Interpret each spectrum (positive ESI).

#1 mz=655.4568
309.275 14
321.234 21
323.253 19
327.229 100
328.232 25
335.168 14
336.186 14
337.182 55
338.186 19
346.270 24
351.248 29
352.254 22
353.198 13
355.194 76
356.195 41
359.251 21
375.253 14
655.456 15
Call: Not annotated. RT 10.4 min.

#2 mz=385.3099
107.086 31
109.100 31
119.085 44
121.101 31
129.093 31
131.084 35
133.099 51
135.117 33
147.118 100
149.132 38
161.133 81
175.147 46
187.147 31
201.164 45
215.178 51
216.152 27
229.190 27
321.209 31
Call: Composition C26H41O2+; not identified further. RT 10.3 min.

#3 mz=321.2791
91.054 30 C7H7+
93.070 39 C7H9+
95.086 90 C7H11+
105.070 61 C8H9+
107.085 48 C8H11+
109.101 87 C8H13+
119.085 50 C9H11+
120.090 26
121.101 65 C9H13+
123.116 30 C9H15+
131.085 44 C10H11+
133.100 62 C10H13+
147.116 42 C11H15+
149.130 29
159.116 50 C12H15+
161.130 50
173.131 33 C13H17+
321.279 100 precursor
Call: [M+H]+ of C21H36O2; probably pregnanediol, CC(O)C1CCC2C3CCC4CC(O)CCC4(C)C3CCC12C or a near isomer. (p = 0.82). RT 10.8 min.
Structure candidates for C21H36O2 [M+H]+, most likely first: pregnanediol, CC(O)C1CCC2C3CCC4CC(O)CCC4(C)C3CCC12C 0.48; bolasterone m, CC1CC2CC(O)CCC2(C)C2CCC3(C)C(CCC3(C)O)C12 0.25; COC1CCC2(C)C(CCC3C2CCC2(C)C3CCC2(C)O)C1 0.04; CC1(O)CCC2(C)C(CCC3C2CCC2(C)C3CCC2(C)O)C1 0.04; something else 0.19

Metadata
Organisms in the study include: Homo sapiens, Rattus norvegicus
Acquired on: maXis
Preparation in this study: Stool extracts, C18 reversed-phase UHPLC, Bruker maXis Impact QTOF, positive polarity LC-MS/MS.
Material: stool
Method: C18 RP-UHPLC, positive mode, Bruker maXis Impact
Study: Global Stool Dataset - C18-LC-MS/MS Positive polarity
Tags: Stool
Accession: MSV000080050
